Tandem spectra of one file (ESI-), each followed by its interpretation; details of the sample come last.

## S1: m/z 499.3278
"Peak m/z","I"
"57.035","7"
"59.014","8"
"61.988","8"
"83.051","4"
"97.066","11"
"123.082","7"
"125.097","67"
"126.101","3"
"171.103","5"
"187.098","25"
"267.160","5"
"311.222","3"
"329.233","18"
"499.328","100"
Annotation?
Best ion formula, uncertain: C27H47O8-. CE 27.5.
Annotated peaks: 57.035 C3H5O- | 59.014 C2H3O2- | 83.051 C5H7O- | 97.066 C6H9O- | 123.082 C8H11O- | 125.097 C8H13O- | 171.103 C9H15O3- | 187.098 C9H15O4- | 267.160 C15H23O4- | 329.233 C18H33O5- (loss of C9H14O3) | 499.328 precursor

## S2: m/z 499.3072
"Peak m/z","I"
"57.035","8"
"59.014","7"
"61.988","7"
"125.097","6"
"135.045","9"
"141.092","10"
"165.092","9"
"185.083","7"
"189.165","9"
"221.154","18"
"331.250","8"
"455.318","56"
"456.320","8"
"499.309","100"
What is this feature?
Best ion formula, uncertain: C30H43O6-. CE 27.5.
Annotated peaks: 57.035 C3H5O- | 59.014 C2H3O2- | 125.097 C8H13O- | 135.045 C8H7O2- | 141.092 C8H13O2- | 165.092 C10H13O2- | 185.083 C9H13O4- | 189.165 C14H21- | 221.154 C14H21O2- | 331.250 C18H35O5- (loss of C12H8O) | 455.318 C29H43O4- (loss of CO2) | 499.309 precursor

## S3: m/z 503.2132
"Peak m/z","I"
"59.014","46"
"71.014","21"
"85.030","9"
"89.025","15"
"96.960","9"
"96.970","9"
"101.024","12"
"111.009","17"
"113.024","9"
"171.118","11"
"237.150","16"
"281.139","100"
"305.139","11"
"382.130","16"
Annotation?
Likely CC(C=CC1(O)C2(C)COC1(C)CC(O)C2)=CC(=O)OC1OC(CO)C(O)C(O)C1O or a close isomer (C21H32O10, [M+CH3COO]-). CE 27.5.
Structure candidates for C21H32O10 [M+CH3COO]-, most likely first: CC(C=CC1(O)C2(C)COC1(C)CC(O)C2)=CC(=O)OC1OC(CO)C(O)C(O)C1O (29%) | dihydrophaseic acid 4-O-glucoside, CC(C=CC1(O)C2(C)COC1(C)CC(OC1OC(CO)C(O)C(O)C1O)C2)=CC(=O)O (12%) | CC1C2(OC3OC(CO)C(O)C(O)C3O)CC34CC(=O)OC3(CC(O)C4C)C1(C)CO2 (3%) | something else (56%)
Annotated peaks: 59.014 C2H3O2- | 71.014 C3H3O2- | 85.030 C4H5O2- | 89.025 C3H5O3- | 101.024 C4H5O3- | 111.009 C5H3O3- | 113.024 C5H5O3- | 171.118 C13H15- | 237.150 C14H21O3- | 281.139 C15H21O5- | 305.139 C17H21O5- (loss of C6H14O7)

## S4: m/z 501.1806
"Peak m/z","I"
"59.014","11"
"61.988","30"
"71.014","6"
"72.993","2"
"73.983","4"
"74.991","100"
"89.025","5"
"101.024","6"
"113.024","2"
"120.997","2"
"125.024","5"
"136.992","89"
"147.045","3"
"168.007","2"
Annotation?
Small ions: 101.024 C4H5O3-, 89.025 C3H5O3-, 71.014 C3H3O2-, 59.014 C2H3O2-. CE 27.5.

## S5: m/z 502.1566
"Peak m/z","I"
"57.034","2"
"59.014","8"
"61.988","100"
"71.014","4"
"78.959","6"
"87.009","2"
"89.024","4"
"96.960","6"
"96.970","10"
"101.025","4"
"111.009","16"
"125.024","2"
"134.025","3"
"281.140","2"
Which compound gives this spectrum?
Small ions: 111.009 C5H3O3-, 59.014 C2H3O2-. CE 27.5.

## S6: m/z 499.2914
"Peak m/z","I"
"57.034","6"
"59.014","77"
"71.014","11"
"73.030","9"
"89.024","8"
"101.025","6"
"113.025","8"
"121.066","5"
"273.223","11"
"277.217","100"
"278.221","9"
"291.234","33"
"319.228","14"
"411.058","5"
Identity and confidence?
Best ion formula, uncertain: C26H43O9-. CE 27.5.
Annotated peaks: 57.034 C3H5O- | 59.014 C2H3O2- | 71.014 C3H3O2- | 73.030 C3H5O2- | 89.024 C3H5O3- | 101.025 C4H5O3- | 113.025 C5H5O3- | 121.066 C8H9O- | 273.223 C19H29O- | 277.217 C18H29O2- | 291.234 C19H31O2- | 319.228 C20H31O3- (loss of C6H12O6)

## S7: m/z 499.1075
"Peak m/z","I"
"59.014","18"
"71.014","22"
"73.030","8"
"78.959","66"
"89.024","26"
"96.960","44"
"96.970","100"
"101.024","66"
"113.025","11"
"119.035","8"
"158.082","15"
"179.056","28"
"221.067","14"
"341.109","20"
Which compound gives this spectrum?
Formula candidates: C15H24N4O13P-, score 0.08. Small ions: 158.082 C7H12NO3-, 119.035 C4H7O4-, 113.025 C5H5O3-, 101.024 C4H5O3-, 89.024 C3H5O3-, 73.030 C3H5O2-, 71.014 C3H3O2-, 59.014 C2H3O2-. CE 27.5.

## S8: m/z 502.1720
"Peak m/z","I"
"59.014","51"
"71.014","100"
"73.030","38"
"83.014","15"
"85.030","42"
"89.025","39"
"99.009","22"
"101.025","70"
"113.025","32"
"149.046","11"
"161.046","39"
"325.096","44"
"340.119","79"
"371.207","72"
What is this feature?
Best ion formula, uncertain: C25H28NO10-. CE 27.5.
Annotated peaks: 59.014 C2H3O2- | 71.014 C3H3O2- | 73.030 C3H5O2- | 83.014 C4H3O2- | 85.030 C4H5O2- | 89.025 C3H5O3- | 99.009 C4H3O3- | 101.025 C4H5O3- | 113.025 C5H5O3- | 149.046 C5H9O5- | 161.046 C6H9O5- | 325.096 C18H15NO5-• | 340.119 C19H18NO5- (loss of C6H10O5)

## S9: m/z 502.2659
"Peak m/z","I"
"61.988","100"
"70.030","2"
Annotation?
Best ion formula, uncertain: C24H40NO10-. CE 27.5.

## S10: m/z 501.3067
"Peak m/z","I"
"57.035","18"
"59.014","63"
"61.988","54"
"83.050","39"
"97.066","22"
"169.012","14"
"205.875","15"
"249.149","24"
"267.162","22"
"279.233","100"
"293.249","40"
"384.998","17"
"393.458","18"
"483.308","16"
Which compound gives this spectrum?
Small ions: 97.066 C6H9O-, 83.050 C5H7O-, 59.014 C2H3O2-, 57.035 C3H5O-. CE 27.5.

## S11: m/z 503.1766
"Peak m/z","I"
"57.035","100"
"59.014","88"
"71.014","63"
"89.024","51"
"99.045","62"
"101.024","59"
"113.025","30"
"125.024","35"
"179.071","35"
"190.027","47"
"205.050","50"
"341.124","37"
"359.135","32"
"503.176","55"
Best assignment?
Best ion formula, uncertain: C22H31O13-. CE 27.5.
Annotated peaks: 57.035 C3H5O- | 59.014 C2H3O2- | 71.014 C3H3O2- | 89.024 C3H5O3- | 99.045 C5H7O2- | 101.024 C4H5O3- | 113.025 C5H5O3- | 125.024 C6H5O3- | 179.071 C10H11O3- | 190.027 C10H6O4-• | 205.050 C11H9O4- | 359.135 C16H23O9- (loss of C6H8O4) | 503.176 precursor

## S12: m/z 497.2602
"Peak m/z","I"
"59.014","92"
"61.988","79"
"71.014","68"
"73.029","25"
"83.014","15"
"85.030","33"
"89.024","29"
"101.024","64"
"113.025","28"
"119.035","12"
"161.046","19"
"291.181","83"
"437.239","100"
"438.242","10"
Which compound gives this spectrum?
Ion formula C22H41O12-; adduct and structure open. CE 27.5.
Annotated peaks: 59.014 C2H3O2- | 71.014 C3H3O2- | 73.029 C3H5O2- | 83.014 C4H3O2- | 85.030 C4H5O2- | 89.024 C3H5O3- | 101.024 C4H5O3- | 113.025 C5H5O3- | 119.035 C4H7O4- | 161.046 C6H9O5- | 291.181 C14H27O6-

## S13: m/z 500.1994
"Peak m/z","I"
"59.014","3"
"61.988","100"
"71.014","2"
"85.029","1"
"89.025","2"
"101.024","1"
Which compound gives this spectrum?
Formula candidates: C19H34NO14-, score 0.66; C30H31NO4P-, score 0.15. CE 27.5.

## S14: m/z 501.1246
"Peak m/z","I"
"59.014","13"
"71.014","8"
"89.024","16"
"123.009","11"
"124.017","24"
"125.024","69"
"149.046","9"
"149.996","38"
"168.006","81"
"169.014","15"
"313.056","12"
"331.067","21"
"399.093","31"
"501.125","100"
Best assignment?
Formula candidates: C15H26N4O13P-, score 0.41. Small ions: 125.024 C6H5O3-, 89.024 C3H5O3-, 71.014 C3H3O2-, 59.014 C2H3O2-. CE 27.5.

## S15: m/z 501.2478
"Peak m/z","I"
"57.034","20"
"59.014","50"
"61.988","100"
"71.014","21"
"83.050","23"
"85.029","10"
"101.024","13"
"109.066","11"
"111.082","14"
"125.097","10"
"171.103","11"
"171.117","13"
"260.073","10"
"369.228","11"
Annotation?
Small ions: 171.103 C9H15O3-, 125.097 C8H13O-, 111.082 C7H11O-, 109.066 C7H9O-, 101.024 C4H5O3-, 85.029 C4H5O2-, 83.050 C5H7O-, 71.014 C3H3O2-, 59.014 C2H3O2-, 57.034 C3H5O-. CE 27.5.

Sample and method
Organism listed for the study: Laurus nobilis
MS platform: Q Exactive
Data set: Reference metabolome of Laurus nobilis, several tissues, redundant spectra removed
